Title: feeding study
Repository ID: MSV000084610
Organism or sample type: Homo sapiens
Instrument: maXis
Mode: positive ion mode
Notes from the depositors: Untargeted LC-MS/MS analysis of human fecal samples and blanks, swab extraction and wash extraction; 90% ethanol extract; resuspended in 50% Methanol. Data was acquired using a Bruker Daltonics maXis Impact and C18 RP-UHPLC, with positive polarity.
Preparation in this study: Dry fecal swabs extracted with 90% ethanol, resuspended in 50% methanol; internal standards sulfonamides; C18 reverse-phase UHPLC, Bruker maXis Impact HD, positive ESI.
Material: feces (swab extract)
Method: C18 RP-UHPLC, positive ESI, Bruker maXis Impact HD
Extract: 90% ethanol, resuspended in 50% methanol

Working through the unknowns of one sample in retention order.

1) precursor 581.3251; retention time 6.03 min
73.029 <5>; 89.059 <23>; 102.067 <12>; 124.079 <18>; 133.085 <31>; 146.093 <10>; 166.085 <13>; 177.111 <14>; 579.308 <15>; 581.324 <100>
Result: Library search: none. No confident formula. Fragments with one fitting formula: 89.059 C4H9O2+, 73.029 C3H5O2+. Commonly read as 89.059 (polyethylene glycol unit), though other structures fit.

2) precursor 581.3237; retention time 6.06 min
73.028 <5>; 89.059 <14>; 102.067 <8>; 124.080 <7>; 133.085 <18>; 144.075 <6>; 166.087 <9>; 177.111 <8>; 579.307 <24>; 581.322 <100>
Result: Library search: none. No confident formula. Fragments with one fitting formula: 89.059 C4H9O2+, 73.028 C3H5O2+. Commonly read as 89.059 (polyethylene glycol unit), though other structures fit.

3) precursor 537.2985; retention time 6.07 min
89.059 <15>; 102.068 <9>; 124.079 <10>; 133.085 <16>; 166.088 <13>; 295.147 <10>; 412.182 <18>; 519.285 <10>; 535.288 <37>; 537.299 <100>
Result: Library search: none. No confident formula. Precursor loses H2O to 519.285. Fragments with one fitting formula: 89.059 C4H9O2+. Commonly read as 89.059 (polyethylene glycol unit), though other structures fit.

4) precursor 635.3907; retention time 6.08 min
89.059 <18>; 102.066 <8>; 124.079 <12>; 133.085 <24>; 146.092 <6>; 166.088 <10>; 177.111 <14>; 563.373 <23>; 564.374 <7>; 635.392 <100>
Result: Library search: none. No confident formula. Fragments with one fitting formula: 89.059 C4H9O2+. Commonly read as 89.059 (polyethylene glycol unit), though other structures fit.

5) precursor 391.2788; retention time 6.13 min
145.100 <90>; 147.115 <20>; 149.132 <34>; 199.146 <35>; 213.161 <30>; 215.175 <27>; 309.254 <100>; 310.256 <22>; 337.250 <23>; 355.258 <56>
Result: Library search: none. Candidate ion formulas, none certain: C19H39N2O6+ (87% of fragment height). Precursor loses 2 H2O to 355.258, 3 H2O to 337.250.

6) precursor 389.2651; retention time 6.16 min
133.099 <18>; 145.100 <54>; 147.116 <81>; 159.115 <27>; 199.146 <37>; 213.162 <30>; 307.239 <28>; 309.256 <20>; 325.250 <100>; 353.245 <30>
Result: Ion formula C24H37O4+; adduct and structure open. This scan alone may not settle the call.

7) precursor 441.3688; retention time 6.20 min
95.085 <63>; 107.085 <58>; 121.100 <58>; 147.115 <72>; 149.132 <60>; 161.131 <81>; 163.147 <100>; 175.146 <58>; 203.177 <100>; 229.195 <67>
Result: Ion formula C30H49O2+; adduct and structure open. Class: Prenol lipids. Estimated probability 1.00.
Peak formulas, by exact mass: 95.085 = C7H11+ | 107.085 = C8H11+ | 121.100 = C9H13+ | 149.132 = C11H17+ | 229.195 = C17H25+

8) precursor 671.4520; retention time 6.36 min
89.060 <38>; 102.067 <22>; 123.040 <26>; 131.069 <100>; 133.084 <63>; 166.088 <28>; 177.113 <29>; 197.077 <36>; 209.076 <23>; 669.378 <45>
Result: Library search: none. No confident formula. Fragments with one fitting formula: 89.060 C4H9O2+. Commonly read as 89.060 (polyethylene glycol unit), though other structures fit.

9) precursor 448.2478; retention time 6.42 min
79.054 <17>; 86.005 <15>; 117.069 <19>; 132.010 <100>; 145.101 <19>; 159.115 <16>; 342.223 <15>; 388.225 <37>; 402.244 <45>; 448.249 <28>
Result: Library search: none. Candidate ion formulas, none certain: C20H38N3O6S+ (95% of fragment height). Precursor loses CH2O2 to 402.244, C2H4O2 to 388.225.

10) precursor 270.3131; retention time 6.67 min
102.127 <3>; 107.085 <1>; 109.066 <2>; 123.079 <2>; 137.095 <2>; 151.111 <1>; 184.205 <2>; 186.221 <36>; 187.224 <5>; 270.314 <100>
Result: Best ion formula, uncertain: C18H40N+. This scan alone may not settle the call. Estimated probability 0.82.
Peak formulas, by exact mass: 102.127 = C6H16N+ | 184.205 = C12H26N+ | 186.221 = C12H28N+ | 270.314 = precursor

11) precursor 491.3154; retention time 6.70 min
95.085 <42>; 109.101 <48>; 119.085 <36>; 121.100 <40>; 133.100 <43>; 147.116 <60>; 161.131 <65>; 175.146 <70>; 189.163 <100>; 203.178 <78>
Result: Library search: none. Candidate ion formulas, none certain: C24H47N2O6S+ (100% of fragment height).

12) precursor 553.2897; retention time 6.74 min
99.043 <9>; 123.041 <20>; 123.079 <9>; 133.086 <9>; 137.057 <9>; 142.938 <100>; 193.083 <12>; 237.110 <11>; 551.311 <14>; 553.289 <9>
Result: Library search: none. No confident formula.

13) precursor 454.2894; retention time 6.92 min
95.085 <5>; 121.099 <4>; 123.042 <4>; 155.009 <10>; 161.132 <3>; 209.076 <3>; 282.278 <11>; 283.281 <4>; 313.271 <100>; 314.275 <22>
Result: Tentatively the lipid LPE 16:0 (C21H44NO7P, [M+H]+). This scan alone may not settle the call. Estimated probability 0.50.
Peak formulas, by exact mass: 95.085 = C7H11+ | 282.278 = C18H36NO+ | 313.271 = C19H37O3+

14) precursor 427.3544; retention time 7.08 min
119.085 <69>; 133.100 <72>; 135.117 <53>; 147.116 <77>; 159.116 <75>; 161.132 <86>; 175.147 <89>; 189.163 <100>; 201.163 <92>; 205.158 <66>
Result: Best ion formula, uncertain: C29H47O2+. Estimated probability 0.90.
Peak formulas, by exact mass: 119.085 = C9H11+ | 133.100 = C10H13+ | 135.117 = C10H15+ | 147.116 = C11H15+ | 159.116 = C12H15+ | 161.132 = C12H17+ | 175.147 = C13H19+ | 189.163 = C14H21+ | 201.163 = C15H21+ | 205.158 = C14H21O+

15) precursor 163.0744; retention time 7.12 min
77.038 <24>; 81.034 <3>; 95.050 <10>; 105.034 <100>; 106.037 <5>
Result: Ion C10H11O2+, likely [M+H]+ of C10H10O2; structure open. This scan alone may not settle the call. Estimated probability 0.88.
Possible structures for C10H10O2 [M+H]+ (probability): Benzoylacetone, CC(=O)CC(=O)c1ccccc1 32% | 1-(7-methoxycyclohepta-1,3,4,6-tetraen-1-yl)ethanone, COC1=CC=C=CC=C1C(C)=O 6% | Allyl benzoate, C=CCOC(=O)c1ccccc1 5% | other 57%
Peak formulas, by exact mass: 77.038 = C6H5+ | 95.050 = C6H7O+ | 105.034 = C7H5O+

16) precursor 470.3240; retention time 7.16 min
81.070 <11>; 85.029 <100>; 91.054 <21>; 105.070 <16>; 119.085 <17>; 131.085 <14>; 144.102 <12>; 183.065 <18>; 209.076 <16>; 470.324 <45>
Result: Tentatively the lipid CAR 22:7 (C29H43NO4, [M+H]+). Estimated probability 0.70.
Peak formulas, by exact mass: 81.070 = C6H9+ | 85.029 = C4H5O2+ | 91.054 = C7H7+ | 105.070 = C8H9+ | 119.085 = C9H11+ | 131.085 = C10H11+ | 144.102 = C7H14NO2+ | 183.065 = C9H11O4+ | 470.324 = precursor

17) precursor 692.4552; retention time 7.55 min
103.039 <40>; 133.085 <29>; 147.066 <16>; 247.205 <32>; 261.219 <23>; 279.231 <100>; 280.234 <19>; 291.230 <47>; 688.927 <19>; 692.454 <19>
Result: Ion C35H66NO12+, likely [M+NH4]+ of C35H62O12; structure open. This scan alone may not settle the call. Estimated probability 0.92.
Possible structures for C35H62O12 [M+NH4]+ (probability): CCCCCCCCCc1ccc(OCCOCCOCCOCCOCCOCCOCCOCCOCCOCC(=O)O)cc1 43% | CCC(C)CCC(CC)c1ccc(OCCOCCOCCOCCOCCOCCOCCOCCOCCOCC(=O)O)cc1 5% | other 52%
Peak formulas, by exact mass: 103.039 = C4H7O3+ | 133.085 = C6H13O3+ | 147.066 = C6H11O4+ | 247.205 = C17H27O+ | 279.231 = C18H31O2+ | 291.230 = C19H31O2+ | 692.454 = precursor

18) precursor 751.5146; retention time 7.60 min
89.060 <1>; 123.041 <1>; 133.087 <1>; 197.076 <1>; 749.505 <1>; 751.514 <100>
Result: Best ion formula, uncertain: C37H76NaO13+. Another ion of the same compound would help confirm this. Estimated probability 0.59.
Peak formulas, by exact mass: 89.060 = C4H9O2+ | 133.087 = C6H13O3+ | 751.514 = precursor

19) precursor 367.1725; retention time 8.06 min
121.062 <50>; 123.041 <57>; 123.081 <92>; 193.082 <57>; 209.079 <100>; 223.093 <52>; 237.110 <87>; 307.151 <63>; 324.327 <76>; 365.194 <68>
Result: Best ion formula, uncertain: C19H23N6S+. Estimated probability 0.56.
Peak formulas, by exact mass: 193.082 = C10H13N2S+

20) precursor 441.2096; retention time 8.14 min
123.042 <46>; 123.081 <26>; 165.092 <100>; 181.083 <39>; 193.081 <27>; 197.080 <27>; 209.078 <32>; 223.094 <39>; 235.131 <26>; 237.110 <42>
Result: Best ion formula, uncertain: C20H34NaO9+. This scan alone may not settle the call. Estimated probability 0.78.
Peak formulas, by exact mass: 123.042 = C5H8NaO2+ | 123.081 = C8H11O+ | 165.092 = C10H13O2+ | 181.083 = C8H14NaO3+ | 209.078 = C9H14NaO4+ | 223.094 = C10H16NaO4+ | 237.110 = C11H18NaO4+

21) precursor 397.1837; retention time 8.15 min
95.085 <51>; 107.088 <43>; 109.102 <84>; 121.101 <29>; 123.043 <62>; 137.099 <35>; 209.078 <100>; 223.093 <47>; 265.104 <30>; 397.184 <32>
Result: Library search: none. No confident formula. Fragments with one fitting formula: 107.088 C8H11+.

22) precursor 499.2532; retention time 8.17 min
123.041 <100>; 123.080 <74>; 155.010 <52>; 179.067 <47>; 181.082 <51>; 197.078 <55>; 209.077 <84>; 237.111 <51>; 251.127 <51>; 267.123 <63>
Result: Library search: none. Candidate ion formulas, none certain: C23H40NaO10+ (90% of fragment height).

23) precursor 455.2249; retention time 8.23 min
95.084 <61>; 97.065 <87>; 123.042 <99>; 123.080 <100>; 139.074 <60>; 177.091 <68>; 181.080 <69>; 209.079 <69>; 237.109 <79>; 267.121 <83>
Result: Ion C21H36NaO9+, likely [M+Na]+ of C21H36O9; structure open. This scan alone may not settle the call. Estimated probability 0.84.
Peak formulas, by exact mass: 97.065 = C6H9O+ | 123.042 = C5H8NaO2+ | 139.074 = C6H12NaO2+ | 209.079 = C9H14NaO4+ | 237.109 = C11H18NaO4+

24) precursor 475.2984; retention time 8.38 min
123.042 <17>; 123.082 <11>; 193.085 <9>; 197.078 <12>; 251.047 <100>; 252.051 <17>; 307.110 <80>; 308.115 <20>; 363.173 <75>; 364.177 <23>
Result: Ion C28H44O4P+, likely [M+H]+ of C28H43O4P; structure open. Estimated probability 0.87.
Possible structures for C28H43O4P [M+H]+ (probability): bis(2,4-ditert-butylphenyl) hydrogen phosphate, CC(C)(C)c1ccc(OP(=O)(O)Oc2ccc(C(C)(C)C)cc2C(C)(C)C)c(C(C)(C)C)c1 44% | bis(2,6-ditert-butylphenyl) hydrogen phosphate, CC(C)(C)c1cccc(C(C)(C)C)c1OP(=O)(O)Oc1c(C(C)(C)C)cccc1C(C)(C)C 7% | bis(4-tert-butylphenyl) 2-ethylhexyl phosphate, CCCCC(CC)COP(=O)(Oc1ccc(C(C)(C)C)cc1)Oc1ccc(C(C)(C)C)cc1 4% | CC(C)(C)CC(C)(C)c1ccc(OP(=O)(O)Oc2ccc(C(C)(C)CC(C)(C)C)cc2)cc1 3% | other 42%
Peak formulas, by exact mass: 123.082 = C8H11O+ | 307.110 = C16H20O4P+ | 363.173 = C20H28O4P+

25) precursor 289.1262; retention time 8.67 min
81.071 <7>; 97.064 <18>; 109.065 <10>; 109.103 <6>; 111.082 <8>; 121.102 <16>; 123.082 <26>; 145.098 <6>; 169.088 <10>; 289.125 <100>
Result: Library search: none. No confident formula. Precursor loses C6H12O6 to 109.065. Fragments with one fitting formula: 121.102 C9H13+, 109.103 C8H13+, 81.071 C6H9+.

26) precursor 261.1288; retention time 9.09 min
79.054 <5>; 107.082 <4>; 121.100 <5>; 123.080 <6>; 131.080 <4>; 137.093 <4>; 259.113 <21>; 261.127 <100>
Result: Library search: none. Candidate ion formulas, none certain: C11H21N2O3S+ (89% of fragment height).

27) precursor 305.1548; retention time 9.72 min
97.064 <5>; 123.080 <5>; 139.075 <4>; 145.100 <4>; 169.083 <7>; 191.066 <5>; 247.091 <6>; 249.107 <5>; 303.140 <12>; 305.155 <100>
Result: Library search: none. No confident formula.

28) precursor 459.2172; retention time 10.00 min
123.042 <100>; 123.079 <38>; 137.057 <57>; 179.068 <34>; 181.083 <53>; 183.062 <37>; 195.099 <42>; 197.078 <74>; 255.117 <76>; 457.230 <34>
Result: Reads as magnesium adduct ion (MgC16H38N3O8Cl+). Estimated probability 0.57.

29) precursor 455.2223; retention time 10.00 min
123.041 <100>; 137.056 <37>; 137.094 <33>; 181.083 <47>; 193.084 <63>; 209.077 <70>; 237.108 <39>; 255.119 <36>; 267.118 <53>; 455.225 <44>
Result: Ion C21H36NaO9+, likely [M+Na]+ of C21H36O9; structure open. This scan alone may not settle the call. Estimated probability 0.81.
Peak formulas, by exact mass: 123.041 = C5H8NaO2+ | 137.094 = C7H14NaO+ | 181.083 = C8H14NaO3+ | 193.084 = C9H14NaO3+ | 209.077 = C9H14NaO4+ | 237.108 = C11H18NaO4+ | 255.119 = C11H20NaO5+ | 267.118 = C12H20NaO5+ | 455.225 = precursor

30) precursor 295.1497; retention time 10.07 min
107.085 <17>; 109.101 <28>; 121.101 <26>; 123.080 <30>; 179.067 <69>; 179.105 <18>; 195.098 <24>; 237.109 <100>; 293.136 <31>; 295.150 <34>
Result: Best ion formula, uncertain: C14H24NaO5+. This scan alone may not settle the call. Estimated probability 0.63.
Peak formulas, by exact mass: 179.067 = C8H12NaO3+ | 195.098 = C9H16NaO3+ | 237.109 = C11H18NaO4+ | 295.150 = precursor

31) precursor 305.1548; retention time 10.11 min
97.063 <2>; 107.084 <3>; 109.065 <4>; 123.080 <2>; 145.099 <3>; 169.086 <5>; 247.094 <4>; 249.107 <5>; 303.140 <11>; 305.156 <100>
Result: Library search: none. No confident formula.

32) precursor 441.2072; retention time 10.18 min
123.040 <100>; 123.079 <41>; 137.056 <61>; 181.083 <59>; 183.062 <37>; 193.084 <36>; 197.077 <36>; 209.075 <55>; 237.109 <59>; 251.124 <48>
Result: Best ion formula, uncertain: C20H34NaO9+. This scan alone may not settle the call. Estimated probability 0.71.
Peak formulas, by exact mass: 123.040 = C5H8NaO2+ | 123.079 = C6H12NaO+ | 137.056 = C6H10NaO2+ | 181.083 = C8H14NaO3+ | 183.062 = C7H12NaO4+ | 193.084 = C9H14NaO3+ | 197.077 = C8H14NaO4+ | 237.109 = C11H18NaO4+ | 251.124 = C12H20NaO4+

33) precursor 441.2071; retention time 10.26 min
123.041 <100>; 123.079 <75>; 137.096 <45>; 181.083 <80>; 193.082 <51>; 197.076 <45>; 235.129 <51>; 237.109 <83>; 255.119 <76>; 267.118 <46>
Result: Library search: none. No confident formula.

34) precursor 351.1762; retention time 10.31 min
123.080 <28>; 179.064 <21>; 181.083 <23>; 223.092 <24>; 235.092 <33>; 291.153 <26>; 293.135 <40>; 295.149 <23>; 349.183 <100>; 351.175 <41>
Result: Ion C17H28NaO6+, likely [M+Na]+ of C17H28O6; structure open. This scan alone may not settle the call. Estimated probability 0.70.
Peak formulas, by exact mass: 181.083 = C8H14NaO3+ | 235.092 = C11H16NaO4+ | 293.135 = C14H22NaO5+ | 351.175 = precursor
